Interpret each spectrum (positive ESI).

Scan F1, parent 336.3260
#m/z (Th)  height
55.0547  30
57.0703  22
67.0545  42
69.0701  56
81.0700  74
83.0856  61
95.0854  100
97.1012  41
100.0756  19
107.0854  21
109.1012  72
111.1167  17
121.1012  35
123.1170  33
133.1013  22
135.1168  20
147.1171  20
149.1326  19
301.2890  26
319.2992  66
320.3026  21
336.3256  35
A weak lead: FA 22:2 amide, C22H41NO, [M+H]+. (p = 0.91). Eluted at 7.2 min.
Peak assignments: 55.0547 C4H7+; 57.0703 C4H9+; 67.0545 C5H7+; 69.0701 C5H9+; 81.0700 C6H9+; 83.0856 C6H11+; 95.0854 C7H11+; 97.1012 C7H13+; 100.0756 C5H10NO+; 107.0854 C8H11+; 109.1012 C8H13+; 111.1167 C8H15+; 121.1012 C9H13+; 123.1170 C9H15+; 133.1013 C10H13+; 135.1168 C10H15+; 147.1171 C11H15+; 149.1326 C11H17+; 301.2890 C22H37+ (loss of H2O + NH3); 319.2992 C22H39O+ (loss of NH3); 336.3256 precursor

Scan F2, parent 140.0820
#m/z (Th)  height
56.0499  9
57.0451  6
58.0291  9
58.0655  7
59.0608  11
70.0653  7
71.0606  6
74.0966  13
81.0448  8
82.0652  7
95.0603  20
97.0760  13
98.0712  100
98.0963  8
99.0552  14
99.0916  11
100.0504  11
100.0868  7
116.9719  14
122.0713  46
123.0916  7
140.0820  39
C6H10N3O+; most likely C6H9N3O as [M+H]+. No structure assigned. (p = 0.85). Eluted at 7.2 min.
Peak assignments: 56.0499 C3H6N+ (loss of C3H4N2O); 57.0451 C2H5N2+ (loss of C4H5NO); 58.0291 C2H4NO+ (loss of C4H6N2); 58.0655 C3H8N+ (loss of C3H2N2O); 59.0608 C2H7N2+ (loss of C4H3NO); 70.0653 C4H8N+ (loss of C2H2N2O); 71.0606 C3H7N2+ (loss of C3H3NO); 81.0448 C4H5N2+ (loss of C2H5NO); 82.0652 C5H8N+ (loss of CH2N2O); 95.0603 C5H7N2+ (loss of CH3NO); 97.0760 C5H9N2+ (loss of HNCO); 98.0712 C4H8N3+ (loss of C2H2O); 99.0552 C4H7N2O+ (loss of C2H3N); 100.0504 C3H6N3O+ (loss of C3H4); 122.0713 C6H8N3+ (loss of H2O); 140.0820 precursor

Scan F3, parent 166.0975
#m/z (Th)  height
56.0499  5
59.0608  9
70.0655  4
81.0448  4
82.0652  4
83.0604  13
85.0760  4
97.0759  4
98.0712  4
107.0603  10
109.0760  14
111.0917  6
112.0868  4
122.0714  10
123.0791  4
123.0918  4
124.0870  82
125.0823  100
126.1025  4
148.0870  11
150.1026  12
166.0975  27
C8H12N3O+; most likely C8H11N3O as [M+H]+. No structure assigned. A better scan would help confirm this. (p = 0.84). Eluted at 7.2 min.
Chance of each structure for C8H11N3O [M+H]+: N-(2,5-dimethylpyrimidin-4-yl)acetamide, CC(=O)Nc1nc(C)ncc1C (in silico) 0.08; CC(=O)Nc1cnc(C)nc1C (in silico) 0.04; CC(=O)Nc1nc(C)cnc1C (in silico) 0.03; something else 0.85
Peak assignments: 56.0499 C3H6N+; 59.0608 C2H7N2+; 70.0655 C4H8N+ (loss of C4H4N2O); 81.0448 C4H5N2+ (loss of C4H7NO); 83.0604 C4H7N2+ (loss of C4H5NO); 85.0760 C4H9N2+ (loss of C4H3NO); 107.0603 C6H7N2+ (loss of C2H5NO); 109.0760 C6H9N2+ (loss of C2H3NO); 111.0917 C6H11N2+ (loss of C2HNO); 122.0714 C6H8N3+ (loss of C2H4O); 124.0870 C6H10N3+ (loss of C2H2O); 148.0870 C8H10N3+ (loss of H2O); 166.0975 precursor

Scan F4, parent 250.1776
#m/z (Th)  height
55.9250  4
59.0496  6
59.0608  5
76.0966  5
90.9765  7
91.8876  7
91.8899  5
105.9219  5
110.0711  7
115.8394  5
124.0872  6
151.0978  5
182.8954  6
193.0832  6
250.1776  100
Ion formula C13H25NNaO2+; adduct and structure open. This ion alone may not settle the call. Eluted at 7.3 min.

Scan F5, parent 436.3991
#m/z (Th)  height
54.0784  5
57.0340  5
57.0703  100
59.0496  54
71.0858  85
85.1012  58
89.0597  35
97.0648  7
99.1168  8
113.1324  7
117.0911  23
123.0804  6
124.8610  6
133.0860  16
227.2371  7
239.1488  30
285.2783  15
Tentatively CCCCCCCCCCCCOCC(C)OCC(C)OCC(C)OCC(C)O or a related isomer (C24H50O5, [M+NH4]+). (p = 0.56). Eluted at 7.3 min.
Chance of each structure for C24H50O5 [M+NH4]+: CCCCCCCCCCCCOCC(C)OCC(C)OCC(C)OCC(C)O 0.56; 2-[2-[2-(2-dodecoxypropoxy)propoxy]propoxy]propan-1-ol, CCCCCCCCCCCCOC(C)COC(C)COC(C)COC(C)CO 0.21; something else 0.23
Peak assignments: 57.0340 C3H5O+; 57.0703 C4H9+; 59.0496 C3H7O+; 71.0858 C5H11+; 85.1012 C6H13+; 97.0648 C6H9O+; 99.1168 C7H15+; 113.1324 C8H17+; 117.0911 C6H13O2+; 123.0804 C8H11O+; 227.2371 C15H31O+

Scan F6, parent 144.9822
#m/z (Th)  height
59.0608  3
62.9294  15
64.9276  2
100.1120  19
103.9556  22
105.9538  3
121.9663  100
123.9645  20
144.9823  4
Reads as inorganic or metal-containing ion. (p = 0.80). Eluted at 7.3 min.

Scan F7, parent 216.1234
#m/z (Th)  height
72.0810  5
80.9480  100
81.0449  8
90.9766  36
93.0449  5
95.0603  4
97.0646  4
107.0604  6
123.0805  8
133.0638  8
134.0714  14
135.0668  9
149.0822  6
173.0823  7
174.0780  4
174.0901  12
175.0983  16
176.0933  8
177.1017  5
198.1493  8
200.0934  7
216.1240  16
Small ions: 173.0823 C9H9N4+, 149.0822 C7H9N4+, 135.0668 C6H7N4+, 134.0714 C7H8N3+, 123.0805 C8H11O+, 107.0604 C6H7N2+, 93.0449 C5H5N2+, 81.0449 C4H5N2+. No formula scored well. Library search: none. Eluted at 7.3 min.

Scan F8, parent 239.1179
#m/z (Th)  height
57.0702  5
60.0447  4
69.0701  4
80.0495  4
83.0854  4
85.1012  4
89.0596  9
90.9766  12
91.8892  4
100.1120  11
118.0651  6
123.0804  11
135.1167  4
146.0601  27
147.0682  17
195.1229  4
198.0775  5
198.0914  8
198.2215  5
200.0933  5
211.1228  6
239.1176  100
C15H15N2O+; most likely C15H14N2O as [M+H]+. No structure assigned. A better scan would help confirm this. (p = 0.71). Eluted at 7.3 min.
Peak assignments: 57.0702 C4H9+; 60.0447 C2H6NO+; 69.0701 C5H9+; 80.0495 C5H6N+; 118.0651 C8H8N+; 123.0804 C8H11O+; 146.0601 C9H8NO+ (loss of C6H7N); 147.0682 C9H9NO+•; 198.0914 C13H12NO+ (loss of C2H3N); 211.1228 C14H15N2+ (loss of CO); 239.1176 precursor

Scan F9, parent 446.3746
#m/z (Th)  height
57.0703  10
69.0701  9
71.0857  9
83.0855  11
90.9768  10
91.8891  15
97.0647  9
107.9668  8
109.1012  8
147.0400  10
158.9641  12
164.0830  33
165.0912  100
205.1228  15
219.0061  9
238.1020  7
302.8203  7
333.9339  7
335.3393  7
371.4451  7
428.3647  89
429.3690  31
Neutral losses: H2O to 428.3647. Ranked ion formulas (unconfirmed): C27H48N3O2+ 0.63. Top candidate: [M+H]+ of C27H47N3O2. If C27H48N3O2+: fragments: 428.3647 C27H46N3O+, 205.1228 C13H17O2+, 165.0912 C10H13O2+, 109.1012 C8H13+, 97.0647 C6H9O+, 83.0855 C6H11+, 71.0857 C5H11+, 69.0701 C5H9+, 57.0703 C4H9+. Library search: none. Eluted at 7.3 min.

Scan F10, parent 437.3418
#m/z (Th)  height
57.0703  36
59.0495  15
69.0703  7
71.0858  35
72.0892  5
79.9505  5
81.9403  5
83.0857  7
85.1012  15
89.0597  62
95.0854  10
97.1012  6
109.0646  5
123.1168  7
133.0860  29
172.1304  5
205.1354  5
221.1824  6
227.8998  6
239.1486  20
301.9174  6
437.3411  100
Ion formula probably C30H45O2+. A better scan would help confirm this. (p = 0.68). Eluted at 7.3 min.
Chance of each structure for C30H44O2 [M+H]+: 2-phytyl-1,4-naphthoquinone, CC(=CCC1=CC(=O)c2ccccc2C1=O)CCCC(C)CCCC(C)CCCC(C)C 0.27; something else 0.73
Peak assignments: 57.0703 C4H9+; 59.0495 C3H7O+; 69.0703 C5H9+; 71.0858 C5H11+; 83.0857 C6H11+; 85.1012 C6H13+; 95.0854 C7H11+; 97.1012 C7H13+; 109.0646 C7H9O+; 123.1168 C9H15+; 437.3411 precursor

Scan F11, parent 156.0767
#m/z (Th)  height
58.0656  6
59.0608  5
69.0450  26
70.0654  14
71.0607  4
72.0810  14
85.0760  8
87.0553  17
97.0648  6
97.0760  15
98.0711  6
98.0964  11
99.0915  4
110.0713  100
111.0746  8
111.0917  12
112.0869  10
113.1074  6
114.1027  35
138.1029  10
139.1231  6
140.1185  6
Tentatively histidine, NC(Cc1c[nH]cn1)C(=O)O (C6H9N3O2, [M+H]+). (p = 0.63). Eluted at 7.3 min.
Chance of each structure for C6H9N3O2 [M+H]+: histidine, NC(Cc1c[nH]cn1)C(=O)O 0.63; something else 0.37
Peak assignments: 58.0656 C3H8N+ (loss of C3H2N2O2); 59.0608 C2H7N2+ (loss of C4H3NO2); 69.0450 C3H5N2+ (loss of C3H5NO2); 70.0654 C4H8N+ (loss of C2H2N2O2); 71.0607 C3H7N2+ (loss of C3H3NO2); 72.0810 C4H10N+ (loss of C2N2O2); 85.0760 C4H9N2+ (loss of C2HNO2); 87.0553 C3H7N2O+ (loss of C3H3NO); 97.0760 C5H9N2+ (loss of CHNO2); 98.0711 C4H8N3+ (loss of C2H2O2); 110.0713 C5H8N3+ (loss of CH2O2); 112.0869 C5H10N3+ (loss of CO2)

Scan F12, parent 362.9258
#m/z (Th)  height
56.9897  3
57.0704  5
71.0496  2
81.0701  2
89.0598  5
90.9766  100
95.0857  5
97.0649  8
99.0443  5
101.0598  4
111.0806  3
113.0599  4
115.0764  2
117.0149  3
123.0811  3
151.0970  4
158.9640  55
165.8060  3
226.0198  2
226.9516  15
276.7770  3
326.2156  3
Reads as salt cluster ion (C5H5O10Na6+). (p = 0.94). Eluted at 7.4 min.

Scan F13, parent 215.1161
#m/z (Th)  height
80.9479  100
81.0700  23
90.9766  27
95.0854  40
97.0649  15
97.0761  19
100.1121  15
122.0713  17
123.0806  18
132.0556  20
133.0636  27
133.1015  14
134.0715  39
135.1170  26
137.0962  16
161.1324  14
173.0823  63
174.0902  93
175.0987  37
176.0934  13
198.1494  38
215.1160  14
Small ions: 173.0823 C9H9N4+, 137.0962 C9H13O+, 135.1170 C10H15+, 133.1015 C10H13+, 123.0806 C8H11O+, 100.1121 C6H14N+, 97.0761 C5H9N2+, 97.0649 C6H9O+, 95.0854 C7H11+, 81.0700 C6H9+. No formula scored well. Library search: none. Eluted at 7.4 min.

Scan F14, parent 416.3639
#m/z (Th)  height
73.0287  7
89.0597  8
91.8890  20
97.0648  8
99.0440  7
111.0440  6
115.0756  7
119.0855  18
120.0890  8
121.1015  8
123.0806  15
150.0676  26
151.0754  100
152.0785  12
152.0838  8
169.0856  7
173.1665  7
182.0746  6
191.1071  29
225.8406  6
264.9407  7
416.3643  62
Small ions: 151.0754 C9H11O2+, 123.0806 C8H11O+, 121.1015 C9H13+, 119.0855 C9H11+, 115.0756 C6H11O2+, 111.0440 C6H7O2+, 99.0440 C5H7O2+, 97.0648 C6H9O+, 89.0597 C4H9O2+, 73.0287 C3H5O2+. No formula scored well. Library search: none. Eluted at 7.4 min.

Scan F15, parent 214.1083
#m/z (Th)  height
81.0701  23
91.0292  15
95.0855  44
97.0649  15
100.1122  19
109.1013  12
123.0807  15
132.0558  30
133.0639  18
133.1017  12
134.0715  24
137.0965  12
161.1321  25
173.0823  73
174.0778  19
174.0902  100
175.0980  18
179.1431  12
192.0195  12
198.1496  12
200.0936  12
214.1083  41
Ion formula probably C11H12N5+. (p = 0.57). Eluted at 7.4 min.
Peak assignments: 81.0701 C6H9+; 91.0292 C5H3N2+; 132.0558 C7H6N3+ (loss of C4H6N2); 133.0639 C7H7N3+•; 134.0715 C7H8N3+ (loss of C4H4N2); 173.0823 C9H9N4+ (loss of C2H3N); 174.0778 C8H8N5+ (loss of C3H4); 174.0902 C9H10N4+•; 175.0980 C9H11N4+ (loss of C2HN); 200.0936 C10H10N5+ (loss of CH2); 214.1083 precursor

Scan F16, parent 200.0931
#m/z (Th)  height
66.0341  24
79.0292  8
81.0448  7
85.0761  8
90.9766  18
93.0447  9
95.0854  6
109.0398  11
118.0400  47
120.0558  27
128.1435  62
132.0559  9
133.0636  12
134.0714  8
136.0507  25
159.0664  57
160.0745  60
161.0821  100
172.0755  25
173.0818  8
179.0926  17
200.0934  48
Ion formula probably C10H10N5+. The call may need more than this one scan. (p = 0.80). Eluted at 7.4 min.
Peak assignments: 66.0341 C4H4N+; 79.0292 C4H3N2+; 81.0448 C4H5N2+; 93.0447 C5H5N2+; 118.0400 C6H4N3+ (loss of C4H6N2); 120.0558 C6H6N3+ (loss of C4H4N2); 132.0559 C7H6N3+ (loss of C3H4N2); 133.0636 C7H7N3+•; 134.0714 C7H8N3+ (loss of C3H2N2); 159.0664 C8H7N4+ (loss of C2H3N); 160.0745 C8H8N4+•; 161.0821 C8H9N4+ (loss of C2HN); 200.0934 precursor

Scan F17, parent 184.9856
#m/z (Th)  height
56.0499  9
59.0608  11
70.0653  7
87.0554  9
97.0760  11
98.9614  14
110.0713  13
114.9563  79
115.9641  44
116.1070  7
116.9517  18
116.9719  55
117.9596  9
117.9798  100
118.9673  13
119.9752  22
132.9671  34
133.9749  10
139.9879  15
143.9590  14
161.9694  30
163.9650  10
Reads as inorganic or metal-containing ion. A better scan would help confirm this. (p = 0.78). Eluted at 7.4 min.

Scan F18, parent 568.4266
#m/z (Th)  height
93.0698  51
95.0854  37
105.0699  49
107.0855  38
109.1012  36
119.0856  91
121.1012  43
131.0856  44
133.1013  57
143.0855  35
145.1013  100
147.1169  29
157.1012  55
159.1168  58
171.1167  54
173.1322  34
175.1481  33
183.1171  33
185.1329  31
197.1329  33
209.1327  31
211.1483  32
Small ions: 173.1322 C13H17+, 171.1167 C13H15+, 159.1168 C12H15+, 157.1012 C12H13+, 147.1169 C11H15+, 145.1013 C11H13+, 143.0855 C11H11+, 133.1013 C10H13+, 131.0856 C10H11+, 121.1012 C9H13+, 119.0856 C9H11+, 109.1012 C8H13+, 107.0855 C8H11+, 105.0699 C8H9+, 95.0854 C7H11+, 93.0698 C7H9+. No formula scored well. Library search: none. Eluted at 7.4 min.

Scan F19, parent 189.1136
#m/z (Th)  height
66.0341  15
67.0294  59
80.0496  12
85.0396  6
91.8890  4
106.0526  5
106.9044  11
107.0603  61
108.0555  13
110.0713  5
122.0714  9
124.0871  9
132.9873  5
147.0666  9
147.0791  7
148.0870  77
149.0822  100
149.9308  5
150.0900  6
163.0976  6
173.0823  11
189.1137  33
Ion formula probably C10H13N4+. (p = 0.69). Eluted at 7.5 min.
Peak assignments: 66.0341 C4H4N+; 67.0294 C3H3N2+; 80.0496 C5H6N+; 107.0603 C6H7N2+ (loss of C4H6N2); 108.0555 C5H6N3+ (loss of C5H7N); 110.0713 C5H8N3+ (loss of C5H5N); 122.0714 C6H8N3+ (loss of C4H5N); 124.0871 C6H10N3+ (loss of C4H3N); 147.0666 C7H7N4+ (loss of C3H6); 148.0870 C8H10N3+ (loss of C2H3N); 149.0822 C7H9N4+ (loss of C3H4); 163.0976 C8H11N4+ (loss of C2H2); 173.0823 C9H9N4+ (loss of CH4); 189.1137 precursor

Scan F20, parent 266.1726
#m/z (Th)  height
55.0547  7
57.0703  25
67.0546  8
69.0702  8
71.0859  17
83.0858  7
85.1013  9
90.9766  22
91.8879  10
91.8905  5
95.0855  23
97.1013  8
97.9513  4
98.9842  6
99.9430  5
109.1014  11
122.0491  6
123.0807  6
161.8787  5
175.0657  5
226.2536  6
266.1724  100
C13H25NNaO3+; most likely C13H25NO3 as [M+Na]+. No structure assigned. This ion alone may not settle the call. (p = 0.83). Eluted at 7.5 min.
Peak assignments: 55.0547 C4H7+; 57.0703 C4H9+; 67.0546 C5H7+; 69.0702 C5H9+; 71.0859 C5H11+; 83.0858 C6H11+; 85.1013 C6H13+; 95.0855 C7H11+; 97.1013 C7H13+; 109.1014 C8H13+; 123.0807 C8H11O+; 266.1724 precursor

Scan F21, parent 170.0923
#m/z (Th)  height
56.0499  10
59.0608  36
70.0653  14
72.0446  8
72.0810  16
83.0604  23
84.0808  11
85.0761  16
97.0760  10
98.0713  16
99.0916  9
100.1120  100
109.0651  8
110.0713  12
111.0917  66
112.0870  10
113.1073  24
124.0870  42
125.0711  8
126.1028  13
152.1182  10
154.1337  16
C7H12N3O2+; most likely C7H11N3O2 as [M+H]+. No structure assigned. (p = 0.79). Eluted at 7.5 min.
Chance of each structure: 1-Methyl-L-histidine, Cn1cnc(CC(N)C(=O)O)c1 as [M+H]+ 0.06; 3-methylhistidine, C[n+]1c[nH]cc1CC(N)C(=O)O as [M+H]+ 0.06; 2-(1H-imidazol-5-ylmethylamino)propanoic acid, CC(NCc1cnc[nH]1)C(=O)O as [M+H]+ 0.04; something else 0.84
Peak assignments: 56.0499 C3H6N+; 59.0608 C2H7N2+; 70.0653 C4H8N+; 72.0446 C3H6NO+ (loss of C4H6N2O); 72.0810 C4H10N+ (loss of C3H2N2O2); 83.0604 C4H7N2+ (loss of C3H5NO2); 84.0808 C5H10N+ (loss of C2H2N2O2); 85.0761 C4H9N2+ (loss of C3H3NO2); 97.0760 C5H9N2+ (loss of C2H3NO2); 98.0713 C4H8N3+ (loss of C3H4O2); 99.0916 C5H11N2+ (loss of C2HNO2); 110.0713 C5H8N3+ (loss of C2H4O2); 111.0917 C6H11N2+ (loss of CHNO2); 112.0870 C5H10N3+ (loss of C2H2O2); 124.0870 C6H10N3+ (loss of CH2O2); 125.0711 C6H9N2O+ (loss of CH3NO); 126.1028 C6H12N3+ (loss of CO2)

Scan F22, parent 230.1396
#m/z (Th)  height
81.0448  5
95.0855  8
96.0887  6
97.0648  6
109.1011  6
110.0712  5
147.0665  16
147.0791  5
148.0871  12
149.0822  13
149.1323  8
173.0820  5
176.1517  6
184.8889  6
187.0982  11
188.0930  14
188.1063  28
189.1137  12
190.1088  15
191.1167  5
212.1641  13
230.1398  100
Ion formula probably C12H16N5+. A better scan would help confirm this. (p = 0.81). Eluted at 7.5 min.
Peak assignments: 81.0448 C4H5N2+; 95.0855 C7H11+; 109.1011 C8H13+; 110.0712 C5H8N3+; 147.0665 C7H7N4+ (loss of C5H9N); 147.0791 C8H9N3+•; 148.0871 C8H10N3+ (loss of C4H6N2); 149.0822 C7H9N4+ (loss of C5H7N); 173.0820 C9H9N4+ (loss of C3H7N); 187.0982 C10H11N4+ (loss of C2H5N); 188.0930 C9H10N5+ (loss of C3H6); 188.1063 C10H12N4+•; 189.1137 C10H13N4+ (loss of C2H3N); 190.1088 C9H12N5+ (loss of C3H4); 191.1167 C9H13N5+•; 230.1398 precursor

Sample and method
Species: Homo sapiens
Instrument: Q Exactive
Study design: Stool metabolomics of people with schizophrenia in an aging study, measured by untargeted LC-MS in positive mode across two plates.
Material: stool
Clinical group: schizophrenia
Method: positive mode, Q Exactive
Data set: Schizophrenia and aging study
